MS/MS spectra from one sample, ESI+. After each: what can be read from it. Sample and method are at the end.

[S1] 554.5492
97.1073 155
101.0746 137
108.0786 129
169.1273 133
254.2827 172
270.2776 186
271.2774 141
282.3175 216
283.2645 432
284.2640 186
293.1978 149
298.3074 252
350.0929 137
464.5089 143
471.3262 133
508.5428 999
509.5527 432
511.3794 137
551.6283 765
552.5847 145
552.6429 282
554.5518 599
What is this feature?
Precursor loses CH2O2 to 508.5428. Formula: undetermined. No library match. RT 12.7 min.

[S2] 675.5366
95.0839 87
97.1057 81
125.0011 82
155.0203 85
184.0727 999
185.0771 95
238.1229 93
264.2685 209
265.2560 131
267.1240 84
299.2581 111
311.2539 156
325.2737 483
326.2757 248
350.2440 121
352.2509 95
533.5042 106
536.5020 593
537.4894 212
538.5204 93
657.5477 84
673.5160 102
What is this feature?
Formula: undetermined. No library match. RT 10.3 min.

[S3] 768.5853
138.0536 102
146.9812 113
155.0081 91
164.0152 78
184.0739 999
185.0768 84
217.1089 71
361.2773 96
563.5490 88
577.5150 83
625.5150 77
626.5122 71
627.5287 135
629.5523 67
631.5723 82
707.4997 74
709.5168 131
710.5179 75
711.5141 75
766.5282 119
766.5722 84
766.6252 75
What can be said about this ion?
Formula: undetermined. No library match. RT 9.1 min.

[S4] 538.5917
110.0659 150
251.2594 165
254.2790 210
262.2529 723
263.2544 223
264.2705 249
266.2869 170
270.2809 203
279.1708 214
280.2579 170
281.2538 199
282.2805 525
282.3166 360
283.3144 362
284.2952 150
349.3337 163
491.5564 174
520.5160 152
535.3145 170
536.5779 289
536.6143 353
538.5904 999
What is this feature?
Best ion formula, uncertain: C36H76NO+. Much of the strong signal is not assigned to this ion. RT 11.9 min.

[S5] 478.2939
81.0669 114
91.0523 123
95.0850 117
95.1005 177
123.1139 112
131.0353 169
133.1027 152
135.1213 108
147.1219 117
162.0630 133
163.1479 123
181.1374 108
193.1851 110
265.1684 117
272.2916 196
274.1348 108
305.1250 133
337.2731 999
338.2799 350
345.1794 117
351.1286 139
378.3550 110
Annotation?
The ion is C23H45NO7P+. RT 6.4 min.

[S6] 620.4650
81.0689 103
95.0859 107 C7H11+
98.9835 92 H4O4P+
111.0817 81
124.1206 87
163.1124 85 C11H15O+
205.1037 81
209.1172 81 C12H17O3+
211.2151 87
230.1420 94
252.2666 262
262.2537 106 C18H32N+
264.2694 999 C18H34N+
265.2695 365
268.2624 116
271.2272 520 C16H31O3+
272.2309 133
282.2768 194
350.2413 86
604.6080 209
617.5014 107
618.6024 99
What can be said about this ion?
Best ion formula, uncertain: C33H67NO7P+. Confidence 0.84. RT 11.7 min.

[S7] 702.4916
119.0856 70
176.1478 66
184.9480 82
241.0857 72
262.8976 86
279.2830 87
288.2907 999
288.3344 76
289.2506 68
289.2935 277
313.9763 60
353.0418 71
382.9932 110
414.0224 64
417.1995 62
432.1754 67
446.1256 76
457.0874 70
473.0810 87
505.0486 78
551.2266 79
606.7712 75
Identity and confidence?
Fragments with one fitting formula: 119.0856 C9H11+. Tentative formulas, best first: C34H73NO11P+ (score 0.23, explains 41%). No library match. RT 5.6 min.

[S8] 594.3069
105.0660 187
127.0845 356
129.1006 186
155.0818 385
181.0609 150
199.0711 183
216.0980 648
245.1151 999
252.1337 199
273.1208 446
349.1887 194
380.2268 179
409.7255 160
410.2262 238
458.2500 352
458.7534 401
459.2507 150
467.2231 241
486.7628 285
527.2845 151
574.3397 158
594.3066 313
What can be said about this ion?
Fragments with one fitting formula: 155.0818 C7H11N2O2+, 105.0660 C3H9N2O2+. Formula: undetermined. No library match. RT 2.8 min.

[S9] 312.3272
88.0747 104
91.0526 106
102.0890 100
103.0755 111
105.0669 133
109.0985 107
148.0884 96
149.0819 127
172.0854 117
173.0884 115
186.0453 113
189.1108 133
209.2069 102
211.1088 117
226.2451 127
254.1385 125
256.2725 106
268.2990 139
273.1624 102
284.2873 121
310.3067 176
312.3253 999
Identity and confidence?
Best ion formula, uncertain: C20H42NO+. This spectrum alone may not be enough to confirm it. Much of the strong signal is not assigned to this ion. RT 9.7 min.

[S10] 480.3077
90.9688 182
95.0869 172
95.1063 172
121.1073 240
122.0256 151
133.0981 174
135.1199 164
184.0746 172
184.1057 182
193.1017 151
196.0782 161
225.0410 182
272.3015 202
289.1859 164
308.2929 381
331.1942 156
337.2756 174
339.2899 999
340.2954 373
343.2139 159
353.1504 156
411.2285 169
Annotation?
Best ion formula, uncertain: C25H42N3O6+. RT 6.7 min.

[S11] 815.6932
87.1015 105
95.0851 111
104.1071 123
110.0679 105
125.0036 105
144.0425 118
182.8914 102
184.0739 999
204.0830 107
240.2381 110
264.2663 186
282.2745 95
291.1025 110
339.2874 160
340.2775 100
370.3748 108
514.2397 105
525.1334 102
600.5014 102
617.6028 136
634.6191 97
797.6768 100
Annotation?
Fragments with one fitting formula: 104.1071 C5H14NO+, 95.0851 C7H11+. Formula: undetermined. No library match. RT 6.6 min.

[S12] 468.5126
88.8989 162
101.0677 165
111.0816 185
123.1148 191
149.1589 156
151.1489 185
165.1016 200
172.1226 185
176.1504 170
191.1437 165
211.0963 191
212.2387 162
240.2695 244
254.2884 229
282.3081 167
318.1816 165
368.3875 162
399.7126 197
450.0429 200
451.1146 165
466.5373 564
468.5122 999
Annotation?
Fragments with one fitting formula: 151.1489 C11H19+. Formula: undetermined. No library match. RT 11.5 min.

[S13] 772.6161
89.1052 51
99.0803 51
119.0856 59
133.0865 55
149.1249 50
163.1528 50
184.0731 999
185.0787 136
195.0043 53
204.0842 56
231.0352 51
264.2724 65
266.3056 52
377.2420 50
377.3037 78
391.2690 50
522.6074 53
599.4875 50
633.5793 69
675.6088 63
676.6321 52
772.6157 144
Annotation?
Fragments with one fitting formula: 133.0865 C6H13O3+, 119.0856 C9H11+. Formula: undetermined. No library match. RT 8.4 min.

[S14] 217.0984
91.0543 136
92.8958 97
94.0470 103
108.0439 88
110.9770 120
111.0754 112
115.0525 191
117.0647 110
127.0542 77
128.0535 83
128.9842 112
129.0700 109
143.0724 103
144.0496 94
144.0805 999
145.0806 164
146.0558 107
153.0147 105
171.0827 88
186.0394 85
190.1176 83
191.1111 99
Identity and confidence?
Fragments with one fitting formula: 144.0805 C10H10N+, 129.0700 C10H9+, 127.0542 C10H7+, 91.0543 C7H7+. Formula: undetermined. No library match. RT 2.9 min.

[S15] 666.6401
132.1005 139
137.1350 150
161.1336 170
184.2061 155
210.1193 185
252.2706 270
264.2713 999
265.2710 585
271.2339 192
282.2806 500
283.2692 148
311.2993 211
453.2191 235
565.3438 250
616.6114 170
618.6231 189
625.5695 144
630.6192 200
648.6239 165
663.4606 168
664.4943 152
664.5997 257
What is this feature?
The ion is C42H84NO4+. Much of the strong signal is not assigned to this ion. RT 12.7 min.

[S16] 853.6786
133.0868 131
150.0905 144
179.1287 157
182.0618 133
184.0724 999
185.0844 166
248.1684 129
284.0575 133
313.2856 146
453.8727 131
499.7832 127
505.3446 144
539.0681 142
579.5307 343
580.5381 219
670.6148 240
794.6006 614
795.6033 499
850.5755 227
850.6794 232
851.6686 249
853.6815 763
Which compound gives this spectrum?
Best ion formula, uncertain: C49H94N2O7P+. RT 13.2 min.

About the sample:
Organism or sample type: Homo sapiens sputum microbiota with fermented food microbes
Acquired on: maXis
Study design: Co-cultures of cystic fibrosis sputum samples with fermented food samples were grown in the WinCF system. Designs include fermented foods alone, sputum alone, sputum with food, and fermented foods at varying pH.
Treatment: co-culture with fermented food FF13
Material: cystic fibrosis sputum
Title: CF Sputum vs. Food
Repository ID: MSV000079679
